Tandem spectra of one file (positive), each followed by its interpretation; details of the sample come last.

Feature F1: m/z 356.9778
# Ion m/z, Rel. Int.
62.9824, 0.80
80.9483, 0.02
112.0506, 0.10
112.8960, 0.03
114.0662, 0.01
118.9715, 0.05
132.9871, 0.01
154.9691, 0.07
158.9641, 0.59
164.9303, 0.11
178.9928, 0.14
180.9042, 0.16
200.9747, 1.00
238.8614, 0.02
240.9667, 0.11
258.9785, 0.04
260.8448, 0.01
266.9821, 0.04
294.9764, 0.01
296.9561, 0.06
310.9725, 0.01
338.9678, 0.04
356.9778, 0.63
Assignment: Likely inorganic or metal-containing ion. Retention 24 s.

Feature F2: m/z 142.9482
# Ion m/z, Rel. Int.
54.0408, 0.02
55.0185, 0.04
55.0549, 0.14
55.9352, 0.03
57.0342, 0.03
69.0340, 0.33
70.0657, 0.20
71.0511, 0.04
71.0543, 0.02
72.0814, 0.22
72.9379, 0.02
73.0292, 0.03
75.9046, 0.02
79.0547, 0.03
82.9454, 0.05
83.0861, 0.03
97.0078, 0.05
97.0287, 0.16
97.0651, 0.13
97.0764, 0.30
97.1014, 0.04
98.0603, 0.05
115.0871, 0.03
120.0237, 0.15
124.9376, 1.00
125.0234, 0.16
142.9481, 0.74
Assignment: Precursor loses H2O to 124.9376. Formula: undetermined. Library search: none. Retention 25 s.

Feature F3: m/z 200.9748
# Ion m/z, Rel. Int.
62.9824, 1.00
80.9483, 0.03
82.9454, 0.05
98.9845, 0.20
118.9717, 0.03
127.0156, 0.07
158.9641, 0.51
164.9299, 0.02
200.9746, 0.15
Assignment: Likely inorganic or metal-containing ion. Retention 25 s.

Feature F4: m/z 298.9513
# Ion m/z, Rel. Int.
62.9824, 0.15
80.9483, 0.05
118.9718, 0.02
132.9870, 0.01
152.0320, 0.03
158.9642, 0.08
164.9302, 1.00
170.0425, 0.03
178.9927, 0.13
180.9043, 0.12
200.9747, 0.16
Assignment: Best ion formula, uncertain: C5H10NaO7P2S+. Retention 25 s.
Fragment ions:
  200.9747 C5H7NaO3PS+ (loss of H3PO4)

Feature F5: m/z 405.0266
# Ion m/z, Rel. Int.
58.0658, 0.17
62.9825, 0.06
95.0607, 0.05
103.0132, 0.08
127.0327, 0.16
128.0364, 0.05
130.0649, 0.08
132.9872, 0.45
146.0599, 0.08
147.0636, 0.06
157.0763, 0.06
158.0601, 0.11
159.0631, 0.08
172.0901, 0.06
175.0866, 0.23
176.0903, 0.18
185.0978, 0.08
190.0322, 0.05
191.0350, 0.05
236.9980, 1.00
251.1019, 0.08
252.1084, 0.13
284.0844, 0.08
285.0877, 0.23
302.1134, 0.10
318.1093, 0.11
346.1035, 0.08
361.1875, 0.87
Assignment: Fragments with one fitting formula: 157.0763 C10H9N2+, 130.0649 C9H8N+, 58.0658 C3H8N+. Formula: undetermined. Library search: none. Retention 28 s.

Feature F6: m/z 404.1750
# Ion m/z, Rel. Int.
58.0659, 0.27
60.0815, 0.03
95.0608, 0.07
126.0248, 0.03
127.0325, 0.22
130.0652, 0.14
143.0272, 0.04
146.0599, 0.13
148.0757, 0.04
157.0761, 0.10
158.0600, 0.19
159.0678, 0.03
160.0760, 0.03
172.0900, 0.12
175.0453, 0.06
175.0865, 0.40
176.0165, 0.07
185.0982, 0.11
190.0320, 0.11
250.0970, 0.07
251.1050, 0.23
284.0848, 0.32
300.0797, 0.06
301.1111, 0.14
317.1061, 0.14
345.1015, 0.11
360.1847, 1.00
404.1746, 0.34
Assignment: Precursor loses C3H9N to 345.1015. Fragments with one fitting formula: 157.0761 C10H9N2+, 130.0652 C9H8N+, 95.0608 C5H7N2+, 58.0659 C3H8N+. Tentative formulas, best first: C19H26N5O3S+ 0.28. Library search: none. Retention 29 s.

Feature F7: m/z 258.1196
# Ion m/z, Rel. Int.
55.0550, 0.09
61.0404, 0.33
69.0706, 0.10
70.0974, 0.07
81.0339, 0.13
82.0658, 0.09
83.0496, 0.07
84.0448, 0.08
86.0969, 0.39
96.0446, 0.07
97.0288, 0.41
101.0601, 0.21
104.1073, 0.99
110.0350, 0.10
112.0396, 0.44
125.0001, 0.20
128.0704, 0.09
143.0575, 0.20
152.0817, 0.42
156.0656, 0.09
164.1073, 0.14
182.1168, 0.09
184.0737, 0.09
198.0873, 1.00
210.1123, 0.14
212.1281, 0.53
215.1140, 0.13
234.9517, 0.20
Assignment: Precursor loses HNCO to 215.1140. Tentative formulas, best first: C9H16N5O4+ 0.55. Top candidate: [M+H]+ of C9H15N5O4. Under C9H16N5O4+: fragments: 215.1140 C8H15N4O3+, 198.0873 C8H12N3O3+, 156.0656 C7H10NO3+, 152.0817 C7H10N3O+, 143.0575 C4H7N4O2+, 128.0704 C6H10NO2+, 112.0396 C5H6NO2+, 110.0350 C4H4N3O+, 104.1073 C5H14NO+, 101.0601 C5H9O2+, 97.0288 C5H5O2+, 96.0446 C5H6NO+, 86.0969 C5H12N+, 84.0448 C4H6NO+, 83.0496 C5H7O+, 82.0658 C5H8N+, 81.0339 C5H5O+, 69.0706 C5H9+, 55.0550 C4H7+. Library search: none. Retention 36 s.

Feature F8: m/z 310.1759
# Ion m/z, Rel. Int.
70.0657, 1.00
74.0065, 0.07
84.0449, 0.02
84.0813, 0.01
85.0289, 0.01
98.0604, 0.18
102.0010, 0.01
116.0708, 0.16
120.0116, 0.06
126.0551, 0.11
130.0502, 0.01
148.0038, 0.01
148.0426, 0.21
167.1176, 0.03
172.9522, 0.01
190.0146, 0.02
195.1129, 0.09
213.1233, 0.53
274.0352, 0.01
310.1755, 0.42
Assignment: Likely Pro-Pro-Pro, O=C(O)C1CCCN1C(=O)C1CCCN1C(=O)C1CCCN1 or a close isomer (C15H23N3O4, [M+H]+). Likely class: Polypeptides. Retention 37 s.
Possible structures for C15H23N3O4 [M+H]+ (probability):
  0.78 Pro-Pro-Pro, O=C(O)C1CCCN1C(=O)C1CCCN1C(=O)C1CCCN1
  0.22 other
Fragment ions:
  70.0657 C4H8N+
  98.0604 C5H8NO+
  116.0708 C5H10NO2+ (loss of C10H14N2O2)
  126.0551 C6H8NO2+ (loss of C9H16N2O2)
  195.1129 C10H15N2O2+ (loss of C5H9NO2)
  213.1233 C10H17N2O3+ (loss of C5H7NO)
  310.1755 C15H24N3O4+ (precursor)

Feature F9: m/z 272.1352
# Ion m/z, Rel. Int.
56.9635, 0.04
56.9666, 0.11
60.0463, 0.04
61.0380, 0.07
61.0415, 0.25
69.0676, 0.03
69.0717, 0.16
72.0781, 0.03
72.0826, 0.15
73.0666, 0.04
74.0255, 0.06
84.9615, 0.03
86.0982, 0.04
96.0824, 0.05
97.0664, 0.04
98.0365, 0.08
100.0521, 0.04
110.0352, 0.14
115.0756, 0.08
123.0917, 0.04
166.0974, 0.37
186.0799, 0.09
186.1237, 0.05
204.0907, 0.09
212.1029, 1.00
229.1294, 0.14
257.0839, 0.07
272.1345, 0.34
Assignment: Precursor loses HNCO to 229.1294. Fragments with one fitting formula: 166.0974 C8H12N3O+, 115.0756 C6H11O2+, 110.0352 C4H4N3O+. Tentative formulas, best first: C10H18N5O4+ 0.15. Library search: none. Retention 39 s.

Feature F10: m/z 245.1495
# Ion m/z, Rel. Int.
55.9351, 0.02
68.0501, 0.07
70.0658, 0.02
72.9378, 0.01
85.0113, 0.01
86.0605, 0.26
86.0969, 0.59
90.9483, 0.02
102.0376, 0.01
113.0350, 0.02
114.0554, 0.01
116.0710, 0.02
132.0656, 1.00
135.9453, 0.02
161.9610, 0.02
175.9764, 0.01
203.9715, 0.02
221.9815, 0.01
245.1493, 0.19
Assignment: Tentatively CC(C)CC(N)C(=O)N1CC(O)CC1C(=O)O or a related isomer (C11H20N2O4, [M+H]+). Likely class: Carboxylic acids and derivatives. Retention 39 s.
Possible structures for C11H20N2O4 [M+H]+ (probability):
  0.70 CC(C)CC(N)C(=O)N1CC(O)CC1C(=O)O
  0.13 isoleucyl-hydroxyproline, CCC(C)C(N)C(=O)N1CC(O)CC1C(=O)O
  0.17 other
Fragment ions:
  68.0501 C4H6N+ (loss of C7H15NO4)
  86.0605 C4H8NO+ (loss of C7H13NO3)
  86.0969 C5H12N+ (loss of C6H9NO4)
  132.0656 C5H10NO3+ (loss of C6H11NO)
  245.1493 C11H21N2O4+ (precursor)

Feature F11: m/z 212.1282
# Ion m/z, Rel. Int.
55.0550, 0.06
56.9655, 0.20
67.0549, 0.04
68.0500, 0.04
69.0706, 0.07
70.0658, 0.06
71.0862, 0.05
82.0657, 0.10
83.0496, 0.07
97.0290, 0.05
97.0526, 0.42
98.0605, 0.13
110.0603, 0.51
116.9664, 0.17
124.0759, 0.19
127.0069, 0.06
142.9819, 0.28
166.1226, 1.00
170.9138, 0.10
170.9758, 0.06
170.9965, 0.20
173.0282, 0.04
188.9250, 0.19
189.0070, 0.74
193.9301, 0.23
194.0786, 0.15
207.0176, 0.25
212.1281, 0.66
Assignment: The ion is C11H18NO3+. Retention 39 s.

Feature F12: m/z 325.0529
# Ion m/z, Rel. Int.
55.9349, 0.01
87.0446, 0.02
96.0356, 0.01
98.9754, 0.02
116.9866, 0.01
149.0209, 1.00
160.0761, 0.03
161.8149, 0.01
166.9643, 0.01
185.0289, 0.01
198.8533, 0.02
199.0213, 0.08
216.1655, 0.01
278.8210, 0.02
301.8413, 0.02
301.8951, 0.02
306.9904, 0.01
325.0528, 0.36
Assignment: C12H14NaO9+; most likely C12H14O9 as [M+Na]+. No structure assigned. A better scan would help confirm this. Retention 45 s.
Fragment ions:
  149.0209 C6H6NaO3+ (loss of C6H8O6)
  199.0213 C6H8NaO6+ (loss of C6H6O3)
  325.0528 C12H14NaO9+ (precursor)

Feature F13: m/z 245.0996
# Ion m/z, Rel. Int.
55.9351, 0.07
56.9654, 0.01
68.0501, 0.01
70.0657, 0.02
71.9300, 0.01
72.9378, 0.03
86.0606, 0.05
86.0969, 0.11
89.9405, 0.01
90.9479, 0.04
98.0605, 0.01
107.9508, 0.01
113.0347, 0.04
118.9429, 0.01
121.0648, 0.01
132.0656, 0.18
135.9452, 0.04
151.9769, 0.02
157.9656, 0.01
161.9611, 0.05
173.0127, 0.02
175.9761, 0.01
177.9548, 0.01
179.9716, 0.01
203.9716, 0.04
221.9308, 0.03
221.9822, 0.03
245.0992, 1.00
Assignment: Fragments with one fitting formula: 113.0347 C4H5N2O2+, 98.0605 C5H8NO+, 86.0969 C5H12N+, 86.0606 C4H8NO+, 70.0657 C4H8N+, 68.0501 C4H6N+. Formula: undetermined. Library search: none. Retention 48 s.

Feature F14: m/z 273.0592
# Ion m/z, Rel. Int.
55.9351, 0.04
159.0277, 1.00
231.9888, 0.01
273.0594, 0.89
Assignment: C10H10N4NaO4+; most likely C10H10N4O4 as [M+Na]+. No structure assigned. A better scan would help confirm this. Retention 50 s.
Fragment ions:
  159.0277 C5H4N4NaO+ (loss of C5H6O3)
  273.0594 C10H10N4NaO4+ (precursor)

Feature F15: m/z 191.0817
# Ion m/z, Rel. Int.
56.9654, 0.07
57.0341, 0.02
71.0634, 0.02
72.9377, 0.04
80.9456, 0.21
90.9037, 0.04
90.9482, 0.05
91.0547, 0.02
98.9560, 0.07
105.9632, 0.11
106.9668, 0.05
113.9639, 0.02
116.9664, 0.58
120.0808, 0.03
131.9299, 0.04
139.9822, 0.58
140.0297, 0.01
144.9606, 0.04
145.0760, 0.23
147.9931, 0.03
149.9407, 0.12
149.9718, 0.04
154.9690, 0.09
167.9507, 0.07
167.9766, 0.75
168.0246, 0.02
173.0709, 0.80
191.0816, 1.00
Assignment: Best ion formula, uncertain: C10H11N2O2+. This ion alone may not settle the call. Much of the strong signal is not assigned to this ion. Retention 53 s.

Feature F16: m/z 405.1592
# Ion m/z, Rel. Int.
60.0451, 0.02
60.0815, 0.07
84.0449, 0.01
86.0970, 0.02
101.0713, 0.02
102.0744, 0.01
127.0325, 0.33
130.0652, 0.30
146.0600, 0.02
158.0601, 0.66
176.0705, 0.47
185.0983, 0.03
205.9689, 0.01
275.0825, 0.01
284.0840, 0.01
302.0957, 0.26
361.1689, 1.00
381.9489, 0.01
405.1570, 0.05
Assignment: Tentative formulas, best first: C19H25N4O4S+ 0.65. Top candidate: [M+H]+ of C19H24N4O4S. Under C19H25N4O4S+: fragment formulas: 361.1689 C18H25N4O2S+, 302.0957 C15H16N3O2S+, 176.0705 C10H10NO2+, 158.0601 C10H8NO+, 130.0652 C9H8N+, 127.0325 C5H7N2S+, 60.0815 C3H10N+. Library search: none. Retention 56 s.

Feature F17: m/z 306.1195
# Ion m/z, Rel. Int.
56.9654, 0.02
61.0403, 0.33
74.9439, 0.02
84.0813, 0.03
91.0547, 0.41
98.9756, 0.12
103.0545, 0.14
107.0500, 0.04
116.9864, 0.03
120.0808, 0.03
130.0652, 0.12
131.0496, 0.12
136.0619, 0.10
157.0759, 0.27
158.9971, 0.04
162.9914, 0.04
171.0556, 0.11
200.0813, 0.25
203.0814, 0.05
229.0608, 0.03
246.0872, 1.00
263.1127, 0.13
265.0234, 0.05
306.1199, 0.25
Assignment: Tentative formulas, best first: C13H16N5O4+ 0.63. Top candidate: [M+H]+ of C13H15N5O4. Under C13H16N5O4+: assigned ions: 246.0872 C12H12N3O3+, 203.0814 C11H11N2O2+, 171.0556 C10H7N2O+, 157.0759 C10H9N2+, 136.0619 C5H6N5+, 131.0496 C9H7O+, 130.0652 C9H8N+, 107.0500 C7H7O+, 103.0545 C8H7+, 91.0547 C7H7+. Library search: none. Retention 60 s.

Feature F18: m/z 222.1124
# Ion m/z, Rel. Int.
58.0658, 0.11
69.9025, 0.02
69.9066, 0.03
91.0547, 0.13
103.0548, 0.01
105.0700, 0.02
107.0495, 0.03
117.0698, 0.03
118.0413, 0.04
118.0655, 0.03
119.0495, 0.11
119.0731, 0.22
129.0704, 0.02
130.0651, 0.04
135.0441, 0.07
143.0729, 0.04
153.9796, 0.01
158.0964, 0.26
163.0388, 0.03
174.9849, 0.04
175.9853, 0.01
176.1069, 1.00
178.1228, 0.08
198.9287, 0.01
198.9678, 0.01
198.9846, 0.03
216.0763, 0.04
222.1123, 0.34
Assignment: [M+H]+ of C12H15NO3; best candidate, uncertain: 2-(2-oxopropylamino)-3-phenylpropanoic acid, CC(=O)CNC(Cc1ccccc1)C(=O)O. Likely class: Carboxylic acids and derivatives. Retention 62 s.
Possible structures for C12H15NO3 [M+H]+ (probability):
  0.61 2-(2-oxopropylamino)-3-phenylpropanoic acid, CC(=O)CNC(Cc1ccccc1)C(=O)O
  0.39 other
Fragment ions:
  58.0658 C3H8N+ (loss of C9H8O3)
  91.0547 C7H7+ (loss of C5H9NO3)
  119.0495 C8H7O+ (loss of C4H9NO2)
  119.0731 C8H9N+•
  130.0651 C9H8N+ (loss of C3H8O3)
  135.0441 C8H7O2+ (loss of C4H9NO)
  158.0964 C11H12N+ (loss of CH2O2 + H2O)
  176.1069 C11H14NO+ (loss of CH2O2)
  178.1228 C11H16NO+ (loss of CO2)
  222.1123 C12H16NO3+ (precursor)

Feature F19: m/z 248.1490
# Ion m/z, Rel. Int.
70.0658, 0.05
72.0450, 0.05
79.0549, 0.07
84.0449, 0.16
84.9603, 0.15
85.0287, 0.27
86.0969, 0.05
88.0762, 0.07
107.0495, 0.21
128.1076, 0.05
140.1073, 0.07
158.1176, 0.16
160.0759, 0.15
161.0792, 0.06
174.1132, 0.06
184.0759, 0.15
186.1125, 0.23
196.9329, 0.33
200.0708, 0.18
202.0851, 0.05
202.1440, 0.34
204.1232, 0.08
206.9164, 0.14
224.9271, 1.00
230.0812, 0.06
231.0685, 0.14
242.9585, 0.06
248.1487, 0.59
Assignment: Best ion formula, uncertain: C11H22NO5+. Retention 64 s.

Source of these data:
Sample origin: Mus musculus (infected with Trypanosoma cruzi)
Mass spectrometer: Q Exactive
Preparation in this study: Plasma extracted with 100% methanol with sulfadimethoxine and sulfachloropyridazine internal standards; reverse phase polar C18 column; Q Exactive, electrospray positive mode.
Material: blood plasma
Treatment: carnitine
Method: polar C18, positive mode, Q Exactive
Health: acute Chagas disease
Latitude and longitude as deposited: 35.19 N, 97.44 W
Extract: methanol (100%)
Project: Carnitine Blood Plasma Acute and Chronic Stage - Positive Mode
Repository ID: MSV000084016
